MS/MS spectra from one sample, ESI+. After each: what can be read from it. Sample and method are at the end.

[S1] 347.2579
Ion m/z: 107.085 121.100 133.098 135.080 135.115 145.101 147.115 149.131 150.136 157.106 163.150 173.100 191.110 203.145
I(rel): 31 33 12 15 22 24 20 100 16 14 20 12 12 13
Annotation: Ion formula probably C22H35O3+. Much of the strong signal is not assigned to this ion. Retention time: 7.8 min.

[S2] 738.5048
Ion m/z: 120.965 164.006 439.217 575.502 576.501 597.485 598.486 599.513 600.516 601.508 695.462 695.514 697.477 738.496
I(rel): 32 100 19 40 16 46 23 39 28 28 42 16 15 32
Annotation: Ion formula probably C39H74NNaO8P+. Retention time: 8.0 min.

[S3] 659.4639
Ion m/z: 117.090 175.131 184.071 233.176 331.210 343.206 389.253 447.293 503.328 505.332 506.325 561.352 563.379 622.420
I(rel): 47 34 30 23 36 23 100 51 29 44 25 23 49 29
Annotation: Unknown. Retention time: 8.1 min.

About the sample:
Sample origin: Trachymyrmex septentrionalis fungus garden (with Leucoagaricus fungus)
Mass spectrometer: maXis
Latitude and longitude as deposited: 33.08 N, 81.77 W
Method: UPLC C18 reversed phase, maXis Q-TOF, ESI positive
Setting: Georgia (colony collection site)
Extract: dichloromethane-methanol 2:1
Health: healthy
Material: fungus garden
Project: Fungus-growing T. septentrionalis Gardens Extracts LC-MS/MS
